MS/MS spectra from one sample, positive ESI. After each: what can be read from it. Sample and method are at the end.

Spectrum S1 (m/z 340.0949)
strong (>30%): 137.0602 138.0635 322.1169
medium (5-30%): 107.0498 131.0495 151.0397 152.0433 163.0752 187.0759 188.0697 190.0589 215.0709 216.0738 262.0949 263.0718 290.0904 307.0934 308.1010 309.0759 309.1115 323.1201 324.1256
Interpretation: Ion formula probably C15H19NO6P+. This ion alone may not settle the call. tR 11.6 min.

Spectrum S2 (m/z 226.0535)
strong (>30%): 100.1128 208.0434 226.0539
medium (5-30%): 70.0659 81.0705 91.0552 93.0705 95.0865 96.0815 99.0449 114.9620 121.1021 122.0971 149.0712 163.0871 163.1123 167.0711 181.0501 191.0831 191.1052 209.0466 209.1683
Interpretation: Mass differences fit H2O to 208.0434. Low-mass fragments fit 122.0971 C8H12N+, 99.0449 C5H7O2+, 96.0815 C6H10N+, 95.0865 C7H11+, 93.0705 C7H9+, 91.0552 C7H7+, 81.0705 C6H9+, 70.0659 C4H8N+. tR 11.6 min.

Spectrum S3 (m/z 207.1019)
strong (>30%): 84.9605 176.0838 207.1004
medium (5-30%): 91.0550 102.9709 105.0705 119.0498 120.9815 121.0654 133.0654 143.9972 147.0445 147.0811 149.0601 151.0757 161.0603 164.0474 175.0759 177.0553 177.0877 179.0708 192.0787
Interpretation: Mass differences fit C2H6O to 161.0603. Low-mass fragments fit 121.0654 C8H9O+, 105.0705 C8H9+, 91.0550 C7H7+. tR 11.6 min.

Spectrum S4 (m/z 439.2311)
strong (>30%): 439.2330 [C21H36NaO8+ (precursor)]
medium (5-30%): 203.0533 [C6H12NaO6+] 259.1675 [C15H24NaO2+ loss of C6H12O6] 369.2266 [C18H34NaO6+ loss of C3H2O2]
weak (<5%): 84.0813 85.0656 107.0498 120.0813 137.0604 167.0710 177.0890 [C9H14NaO2+] 201.0374 [C6H10NaO6+] 204.0573 260.1708 261.1828 350.0454 350.2340 351.2164 [C18H32NaO5+ loss of C3H4O3] 368.2111 395.1678 421.2380 422.2515
Interpretation: Ion formula probably C21H36NaO8+. This ion alone may not settle the call. (p = 0.64). tR 11.6 min.

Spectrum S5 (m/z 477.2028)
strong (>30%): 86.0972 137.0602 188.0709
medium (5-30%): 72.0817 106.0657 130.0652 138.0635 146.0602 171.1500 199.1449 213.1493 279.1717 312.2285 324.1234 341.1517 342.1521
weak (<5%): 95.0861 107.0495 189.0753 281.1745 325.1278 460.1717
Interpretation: Low-mass fragments fit 171.1500 C9H19N2O+, 106.0657 C7H8N+, 86.0972 C5H12N+, 72.0817 C4H10N+. tR 11.6 min.

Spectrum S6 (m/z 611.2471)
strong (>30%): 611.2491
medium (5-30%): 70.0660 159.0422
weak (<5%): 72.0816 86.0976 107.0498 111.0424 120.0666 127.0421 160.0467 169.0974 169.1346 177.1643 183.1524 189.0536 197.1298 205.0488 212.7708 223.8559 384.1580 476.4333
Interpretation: Low-mass fragments fit 169.1346 C9H17N2O+, 120.0666 C4H10NO3+, 107.0498 C7H7O+, 72.0816 C4H10N+, 70.0660 C4H8N+. tR 11.6 min.

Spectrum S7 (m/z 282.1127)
strong (>30%): 131.0497 [C9H7O+ loss of C8H9NO2]
medium (5-30%): 89.0605 103.0550 [C8H7+ loss of C9H9NO3] 114.9620 132.0530 282.1130 [C17H16NO3+ (precursor)]
weak (<5%): 81.0705 93.0708 133.0864 171.0245
Interpretation: Ion formula probably C17H16NO3+. (p = 0.53). tR 11.6 min.

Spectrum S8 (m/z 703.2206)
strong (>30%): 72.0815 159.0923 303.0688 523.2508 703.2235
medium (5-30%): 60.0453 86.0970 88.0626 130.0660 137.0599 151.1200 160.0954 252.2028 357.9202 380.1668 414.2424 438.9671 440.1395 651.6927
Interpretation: Low-mass fragments fit 159.0923 C10H11N2+, 130.0660 C9H8N+, 86.0970 C5H12N+, 72.0815 C4H10N+. tR 11.6 min.

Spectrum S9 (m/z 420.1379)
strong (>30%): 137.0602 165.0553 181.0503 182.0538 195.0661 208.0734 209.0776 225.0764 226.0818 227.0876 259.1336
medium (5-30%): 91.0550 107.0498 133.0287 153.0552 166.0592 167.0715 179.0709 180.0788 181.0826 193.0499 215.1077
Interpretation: Low-mass fragments fit 167.0715 C9H11O3+, 153.0552 C8H9O3+, 107.0498 C7H7O+, 91.0550 C7H7+. Tentative formulas, best first: C20H20F2N3O5+ (100% of fragment height). tR 11.6 min.

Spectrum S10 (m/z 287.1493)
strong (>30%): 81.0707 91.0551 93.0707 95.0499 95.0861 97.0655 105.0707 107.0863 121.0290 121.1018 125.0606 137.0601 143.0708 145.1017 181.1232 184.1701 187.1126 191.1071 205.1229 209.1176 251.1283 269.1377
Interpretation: Mass differences fit 2 H2O to 251.1283, C6H12O6 to 107.0863. Low-mass fragments fit 143.0708 C7H11O3+, 125.0606 C7H9O2+, 121.1018 C9H13+, 107.0863 C8H11+, 105.0707 C8H9+, 97.0655 C6H9O+, 95.0861 C7H11+, 95.0499 C6H7O+, 93.0707 C7H9+, 91.0551 C7H7+, 81.0707 C6H9+. tR 11.6 min.

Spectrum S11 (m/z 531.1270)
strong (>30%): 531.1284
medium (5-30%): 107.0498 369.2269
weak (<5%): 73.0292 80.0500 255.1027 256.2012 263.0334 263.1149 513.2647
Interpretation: Low-mass fragments fit 107.0498 C7H7O+, 80.0500 C5H6N+, 73.0292 C3H5O2+. tR 11.6 min.

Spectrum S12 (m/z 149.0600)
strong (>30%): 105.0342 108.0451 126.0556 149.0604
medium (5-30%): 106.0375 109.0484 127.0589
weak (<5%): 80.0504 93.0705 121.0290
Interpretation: The ion is C9H9O2+. tR 11.6 min.

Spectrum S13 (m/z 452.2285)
strong (>30%): 84.0816 [C5H10N+] 452.2282 [C23H34NO8+ (precursor)]
medium (5-30%): 85.0849 144.1024 [C7H14NO2+] 288.1451 [C13H22NO6+ loss of C10H12O2]
weak (<5%): 124.0761 270.1348 273.1117
Interpretation: C23H34NO8+; most likely C23H33NO8 as [M+H]+. No structure assigned. (p = 0.84). tR 11.7 min.

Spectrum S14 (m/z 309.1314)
strong (>30%): 59.0501 [C3H7O+] 309.1311 [C14H22NaO6+ (precursor)]
medium (5-30%): 57.0345 [C3H5O+] 67.0551 [C5H7+] 69.0708 [C5H9+] 79.0550 [C6H7+] 81.0707 [C6H9+] 93.0706 [C7H9+] 95.0863 [C7H11+] 99.0812 [C6H11O+] 107.0862 [C8H11+] 109.0656 [C7H9O+] 117.0916 [C6H13O2+ loss of C8H9NaO4] 119.0862 [C9H11+ loss of C5H11NaO6] 121.1018 [C9H13+ loss of C5H9NaO6] 123.0809 [C8H11O+ loss of C6H11NaO5] 175.1334 [C9H19O3+ loss of C5H3NaO3] 273.1855 291.1961
weak (<5%): 105.0708 [C8H9+] 131.0860 [C10H11+ loss of C4H11NaO6] 292.1974
Interpretation: C14H22NaO6+; most likely C14H22O6 as [M+Na]+. No structure assigned. This ion alone may not settle the call. (p = 0.88). tR 11.7 min.

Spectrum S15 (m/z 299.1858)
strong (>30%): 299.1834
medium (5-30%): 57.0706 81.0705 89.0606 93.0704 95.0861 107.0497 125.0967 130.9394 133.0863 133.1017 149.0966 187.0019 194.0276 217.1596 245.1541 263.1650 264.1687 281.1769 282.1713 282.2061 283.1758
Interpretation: Mass differences fit H2O to 281.1769, 2 H2O to 263.1650, 3 H2O to 245.1541. Tentative formulas, best first: C16H27O5+ (67% of fragment height). Top candidate: [M+H]+ of C16H26O5. Assuming C16H27O5+: fragment formulas: 281.1769 C16H25O4+, 263.1650 C16H23O3+, 245.1541 C16H21O2+, 217.1596 C15H21O+, 149.0966 C10H13O+, 133.1017 C10H13+, 133.0863 C6H13O3+, 125.0967 C8H13O+, 107.0497 C7H7O+, 95.0861 C7H11+, 93.0704 C7H9+, 89.0606 C4H9O2+, 81.0705 C6H9+, 57.0706 C4H9+. tR 11.7 min.

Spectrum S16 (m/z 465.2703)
strong (>30%): 67.0551 [C5H7+] 81.0707 [C6H9+] 95.0863 [C7H11+] 109.1018 [C8H13+] 123.1171 [C9H15+] 267.1964 [C16H27O3+ loss of C6H14O7] 285.2066 [C16H29O4+ loss of C6H12O6]
medium (5-30%): 87.0444 [C4H7O2+] 93.0707 [C7H9+] 98.0969 101.0603 [C5H9O2+] 107.0495 [C7H7O+] 107.0862 [C8H11+] 121.0288 [C7H5O2+] 121.1018 [C9H13+] 133.1013 [C10H13+] 147.1176 [C11H15+] 203.1799 [C15H23+] 221.1905 [C15H25O+] 222.1942 239.1999 303.2180 [C16H31O5+ loss of C6H10O5]
Interpretation: C22H41O10+; most likely C22H40O10 as [M+H]+. No structure assigned. (p = 0.87). tR 11.7 min.

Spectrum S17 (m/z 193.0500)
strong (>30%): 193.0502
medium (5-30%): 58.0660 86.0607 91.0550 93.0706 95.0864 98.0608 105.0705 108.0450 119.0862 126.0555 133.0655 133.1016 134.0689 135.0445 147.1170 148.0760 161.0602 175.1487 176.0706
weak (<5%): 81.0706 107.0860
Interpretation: The ion is C10H9O4+. tR 11.7 min.

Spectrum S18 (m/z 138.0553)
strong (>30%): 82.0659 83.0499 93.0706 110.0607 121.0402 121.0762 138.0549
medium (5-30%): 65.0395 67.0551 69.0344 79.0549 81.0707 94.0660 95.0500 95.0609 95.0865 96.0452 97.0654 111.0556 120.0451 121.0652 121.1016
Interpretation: Ion formula probably C7H8NO2+. tR 11.7 min.

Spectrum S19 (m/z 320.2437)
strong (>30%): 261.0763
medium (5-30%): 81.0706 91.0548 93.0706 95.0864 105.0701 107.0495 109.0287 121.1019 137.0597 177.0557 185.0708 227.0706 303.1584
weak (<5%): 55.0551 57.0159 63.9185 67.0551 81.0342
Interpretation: Ion formula probably C16H34NO5+. This ion alone may not settle the call. Some main peaks are unassigned, so the spectrum may be mixed. tR 11.7 min.

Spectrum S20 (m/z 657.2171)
strong (>30%): 205.0478 [C9H10NaO4+] 657.2180 [C31H38NaO14+ (precursor)]
medium (5-30%): 137.0600 [C8H9O2+] 206.0518 219.0637 [C10H12NaO4+]
Interpretation: Ion formula probably C31H38NaO14+. (p = 0.61). tR 11.7 min.

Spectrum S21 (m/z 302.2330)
strong (>30%): 67.0552 [C5H7+] 81.0707 [C6H9+] 93.0705 [C7H9+] 95.0863 [C7H11+] 109.1019 [C8H13+ loss of C8H19NO4] 119.0860 [C9H11+ loss of C7H21NO4] 211.0764 221.1543 [C14H21O2+ loss of C2H11NO2] 239.1653 [C14H23O3+ loss of C2H9NO] 257.1756 [C14H25O4+ loss of C2H7N] 267.1959 271.0968
medium (5-30%): 101.0602 [C5H9O2+] 107.0862 [C8H11+ loss of C8H21NO4] 121.1019 [C9H13+ loss of C7H19NO4] 123.1175 [C9H15+ loss of C7H17NO4] 133.1015 [C10H13+ loss of C6H19NO4] 137.0600 [C8H9O2+ loss of C8H23NO2] 183.0814 203.1806 [C15H23+ loss of CH9NO4] 239.0708 258.1784
Interpretation: Ion formula probably C16H32NO4+. (p = 0.59). tR 11.7 min.

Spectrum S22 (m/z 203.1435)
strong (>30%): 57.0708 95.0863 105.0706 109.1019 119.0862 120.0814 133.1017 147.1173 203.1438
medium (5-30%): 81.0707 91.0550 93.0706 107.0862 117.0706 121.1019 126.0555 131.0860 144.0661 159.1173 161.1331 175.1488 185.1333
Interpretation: Mass differences fit H2O to 185.1333, CO to 175.1488, C2H2O to 161.1331. Low-mass fragments fit 161.1331 C12H17+, 159.1173 C12H15+, 147.1173 C11H15+, 133.1017 C10H13+, 131.0860 C10H11+, 121.1019 C9H13+, 119.0862 C9H11+, 117.0706 C9H9+, 109.1019 C8H13+, 107.0862 C8H11+, 105.0706 C8H9+, 95.0863 C7H11+, 93.0706 C7H9+, 91.0550 C7H7+, 81.0707 C6H9+. tR 11.7 min.

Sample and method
Source: Cyrtopodium glutiniferum
MS platform: Q Exactive Plus
Preparation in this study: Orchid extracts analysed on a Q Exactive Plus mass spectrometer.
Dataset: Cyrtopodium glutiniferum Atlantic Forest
